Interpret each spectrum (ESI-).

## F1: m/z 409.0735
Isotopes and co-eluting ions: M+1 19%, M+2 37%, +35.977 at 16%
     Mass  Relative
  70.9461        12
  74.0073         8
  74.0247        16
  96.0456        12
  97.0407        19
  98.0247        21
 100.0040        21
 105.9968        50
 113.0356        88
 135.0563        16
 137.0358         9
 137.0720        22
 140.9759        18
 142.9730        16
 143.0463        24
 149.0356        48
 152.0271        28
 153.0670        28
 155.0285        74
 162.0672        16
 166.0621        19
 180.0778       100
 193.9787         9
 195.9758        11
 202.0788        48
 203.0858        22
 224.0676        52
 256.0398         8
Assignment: Ranked ion formulas (unconfirmed): C17H18ClN4O4S- 0.33. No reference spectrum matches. Eluted at 185 s. CE 30.

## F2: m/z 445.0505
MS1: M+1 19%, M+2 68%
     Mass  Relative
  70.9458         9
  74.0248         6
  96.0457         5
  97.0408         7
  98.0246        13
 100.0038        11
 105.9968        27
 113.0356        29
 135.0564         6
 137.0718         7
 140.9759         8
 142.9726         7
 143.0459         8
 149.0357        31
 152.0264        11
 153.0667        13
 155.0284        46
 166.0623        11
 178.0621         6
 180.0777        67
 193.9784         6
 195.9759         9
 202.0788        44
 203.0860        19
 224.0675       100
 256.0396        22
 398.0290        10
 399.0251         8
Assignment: Ranked ion formulas (unconfirmed): C17H19Cl2N4O4S- 0.34. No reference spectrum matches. Eluted at 186 s. CE 30.

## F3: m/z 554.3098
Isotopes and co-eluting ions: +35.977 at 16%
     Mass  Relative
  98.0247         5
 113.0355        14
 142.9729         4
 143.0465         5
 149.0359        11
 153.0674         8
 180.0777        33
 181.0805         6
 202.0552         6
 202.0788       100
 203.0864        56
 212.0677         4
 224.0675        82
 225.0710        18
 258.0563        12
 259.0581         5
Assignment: Formula: undetermined. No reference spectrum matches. Eluted at 186 s. CE 30.

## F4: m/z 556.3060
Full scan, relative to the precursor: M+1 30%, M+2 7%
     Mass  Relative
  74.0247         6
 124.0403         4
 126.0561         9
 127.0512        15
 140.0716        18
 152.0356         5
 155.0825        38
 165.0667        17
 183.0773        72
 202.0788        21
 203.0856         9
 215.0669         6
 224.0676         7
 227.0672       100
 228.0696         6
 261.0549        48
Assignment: Ranked ion formulas (unconfirmed): C27H46N3O7S- 0.16. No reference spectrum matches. Eluted at 186 s. CE 30.

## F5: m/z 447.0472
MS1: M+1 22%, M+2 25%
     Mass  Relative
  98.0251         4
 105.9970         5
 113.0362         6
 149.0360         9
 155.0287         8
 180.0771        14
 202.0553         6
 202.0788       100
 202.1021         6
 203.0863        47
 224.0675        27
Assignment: Ranked ion formulas (unconfirmed): C17H14F3N2O7S- 0.33. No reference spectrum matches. Eluted at 187 s. CE 30.

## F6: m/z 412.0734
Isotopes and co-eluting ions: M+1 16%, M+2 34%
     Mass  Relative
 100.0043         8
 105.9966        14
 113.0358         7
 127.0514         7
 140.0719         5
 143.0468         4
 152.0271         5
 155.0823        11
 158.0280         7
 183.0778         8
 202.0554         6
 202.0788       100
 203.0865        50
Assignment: Ranked ion formulas (unconfirmed): C17H19ClN3O5S- 0.19; C16H19N3O6PS- 0.09. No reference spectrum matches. Eluted at 187 s. CE 30.

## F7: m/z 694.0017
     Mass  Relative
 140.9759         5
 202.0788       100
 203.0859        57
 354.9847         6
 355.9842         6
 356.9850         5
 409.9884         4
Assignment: Reads as inorganic or metal-containing ion. The spectrum may be mixed. Eluted at 188 s. CE 30.

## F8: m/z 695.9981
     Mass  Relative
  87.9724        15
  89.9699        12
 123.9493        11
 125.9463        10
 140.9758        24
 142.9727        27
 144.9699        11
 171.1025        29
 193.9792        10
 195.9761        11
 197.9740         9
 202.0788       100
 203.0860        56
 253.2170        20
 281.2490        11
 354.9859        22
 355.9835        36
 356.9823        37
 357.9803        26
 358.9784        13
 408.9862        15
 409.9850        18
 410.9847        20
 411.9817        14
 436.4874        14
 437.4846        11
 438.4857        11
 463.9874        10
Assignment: Reads as inorganic or metal-containing ion. The spectrum may be mixed. Eluted at 188 s. CE 30.

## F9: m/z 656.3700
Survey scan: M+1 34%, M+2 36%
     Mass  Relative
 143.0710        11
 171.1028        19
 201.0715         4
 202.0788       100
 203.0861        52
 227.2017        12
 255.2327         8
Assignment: Formula: undetermined. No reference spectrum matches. Eluted at 188 s. CE 30.

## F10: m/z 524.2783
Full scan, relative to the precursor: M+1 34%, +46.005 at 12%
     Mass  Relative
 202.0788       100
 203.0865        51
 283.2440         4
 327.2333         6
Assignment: Tentative composition C27H43NO7P-. Class: Glycerophospholipids. Eluted at 189 s. CE 30.
Peak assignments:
  m/z 283.2440 C21H31-
  m/z 327.2333 C22H31O2-

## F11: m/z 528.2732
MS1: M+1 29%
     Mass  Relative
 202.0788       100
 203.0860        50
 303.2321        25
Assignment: Tentative composition C26H43NO8P-. Eluted at 189 s. CE 30.
Peak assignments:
  m/z 303.2321 C20H31O2-
Chance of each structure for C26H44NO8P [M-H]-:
  CCCCCC=CCC=CCC=CCC=CCCCC(=O)OC(COC=O)COP(=O)(O)OCCN (in silico), p=0.13
  CCCCCC=CCC=CCC=CCC=CCCCC(=O)OCC(COP(=O)(O)OCCN)OC=O (in silico), p=0.03
  something else, p=0.84

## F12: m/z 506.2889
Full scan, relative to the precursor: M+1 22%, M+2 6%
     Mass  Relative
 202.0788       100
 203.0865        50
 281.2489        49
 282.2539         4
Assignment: C24H45NO8P-; most likely C24H46NO8P as [M-H]-. No structure assigned. Class: Glycerophospholipids. Eluted at 190 s. CE 30.
Peak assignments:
  m/z 281.2489 C18H33O2-
Chance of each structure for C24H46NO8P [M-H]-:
  CCCCCCCCC=CCCCCCCCC(=O)OCC(COP(=O)(O)OCCN)OC=O (in silico), p=0.09
  CCCCCCCCC=CCCCCCCCC(=O)OC(COC=O)COP(=O)(O)OCCN (in silico), p=0.08
  something else, p=0.83

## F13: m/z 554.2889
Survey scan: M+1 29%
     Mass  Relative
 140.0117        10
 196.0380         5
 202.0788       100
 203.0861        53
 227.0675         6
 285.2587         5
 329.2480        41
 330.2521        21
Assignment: Tentative composition C28H45NO8P-. Eluted at 191 s. CE 30.
Peak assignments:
  m/z 140.0117 C2H7NO4P-
  m/z 196.0380 C5H11NO5P-
  m/z 285.2587 C21H33-
  m/z 329.2480 C22H33O2-

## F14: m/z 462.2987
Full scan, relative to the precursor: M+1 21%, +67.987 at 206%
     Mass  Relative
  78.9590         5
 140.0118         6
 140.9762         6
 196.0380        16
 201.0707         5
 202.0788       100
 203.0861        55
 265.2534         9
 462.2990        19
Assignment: C23H45NO6P-; most likely C23H46NO6P as [M-H]-. No structure assigned. Class: Glycerophospholipids. Eluted at 192 s. CE 30.
Peak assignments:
  m/z 78.9590 O3P-
  m/z 140.0118 C2H7NO4P-
  m/z 196.0380 C5H11NO5P-
  m/z 265.2534 C18H33O-
  m/z 462.2990 C23H45NO6P- precursor

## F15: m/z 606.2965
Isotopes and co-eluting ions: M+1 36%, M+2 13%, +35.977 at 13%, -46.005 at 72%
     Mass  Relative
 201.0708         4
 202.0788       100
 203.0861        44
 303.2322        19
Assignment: Formula: undetermined. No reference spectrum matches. Eluted at 192 s. CE 30.

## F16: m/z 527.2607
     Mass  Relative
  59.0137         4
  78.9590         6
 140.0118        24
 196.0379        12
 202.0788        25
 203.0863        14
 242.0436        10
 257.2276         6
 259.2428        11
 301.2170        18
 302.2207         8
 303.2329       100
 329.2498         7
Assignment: C26H41NO8P-; most likely C26H42NO8P as [M-H]-. No structure assigned. Class: Glycerophospholipids. The selected precursor is its M+1 isotope peak. Eluted at 193 s. CE 30.

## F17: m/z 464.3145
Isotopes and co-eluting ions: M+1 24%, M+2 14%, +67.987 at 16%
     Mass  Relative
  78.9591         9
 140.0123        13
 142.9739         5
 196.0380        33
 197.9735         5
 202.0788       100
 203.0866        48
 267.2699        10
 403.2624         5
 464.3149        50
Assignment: C23H47NO6P-; most likely C23H48NO6P as [M-H]-. No structure assigned. Eluted at 193 s. CE 30.
Peak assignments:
  m/z 78.9591 O3P-
  m/z 140.0123 C2H7NO4P-
  m/z 196.0380 C5H11NO5P-
  m/z 267.2699 C18H35O-
  m/z 403.2624 C21H40O5P- loss of C2H7NO
  m/z 464.3149 C23H47NO6P- precursor

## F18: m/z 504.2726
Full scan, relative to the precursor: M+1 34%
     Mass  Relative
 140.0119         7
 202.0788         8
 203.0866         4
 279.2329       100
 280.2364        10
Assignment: C24H43NO8P-; most likely C24H44NO8P as [M-H]-. No structure assigned. Class: Glycerophospholipids. Eluted at 193 s. CE 30.
Peak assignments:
  m/z 140.0119 C2H7NO4P-
  m/z 279.2329 C18H31O2-
Chance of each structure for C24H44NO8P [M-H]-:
  CCCCCC=CCC=CCCCCCCCC(=O)OCC(COP(=O)(O)OCCN)OC=O (in silico), p=0.14
  something else, p=0.86

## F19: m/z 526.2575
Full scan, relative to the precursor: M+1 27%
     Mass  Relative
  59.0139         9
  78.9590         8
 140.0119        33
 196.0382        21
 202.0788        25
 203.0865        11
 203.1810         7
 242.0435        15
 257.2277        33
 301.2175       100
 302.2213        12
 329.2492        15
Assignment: C26H41NO8P-; most likely C26H42NO8P as [M-H]-. No structure assigned. Class: Glycerophospholipids. Eluted at 194 s. CE 30.
Peak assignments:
  m/z 59.0139 C2H3O2-
  m/z 78.9590 O3P-
  m/z 140.0119 C2H7NO4P-
  m/z 196.0382 C5H11NO5P-
  m/z 203.1810 C15H23-
  m/z 242.0435 C6H13NO7P-
  m/z 257.2277 C19H29-
  m/z 301.2175 C20H29O2-
  m/z 329.2492 C22H33O2-
Chance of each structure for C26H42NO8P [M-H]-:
  CCC=CCC=CCC=CCC=CCC=CCCCC(=O)OC(COC=O)COP(=O)(O)OCCN (in silico), p=0.09
  CCC=CCC=CCC=CCC=CCC=CCCCC(=O)OCC(COP(=O)(O)OCCN)OC=O (in silico), p=0.07
  something else, p=0.84

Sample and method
MS platform: Thermo Orbitrap Exploris 120
Study design: Untargeted metabolomics of wild-type and CRISPR TIGAR-knockout HT-29 Cl.16E goblet-like colon cells grown in bicarbonate-free DMEM with dialyzed serum. The design compares knockout with wild type, three biological replicates each, to see effects on the pentose phosphate pathway.
Run type: pooled QC
This injection: material: Tumor cells; chromatography: HILIC; ACQUITY UPLC BEH Amide (150 x 2.1 mm, 1.7 μm)
Data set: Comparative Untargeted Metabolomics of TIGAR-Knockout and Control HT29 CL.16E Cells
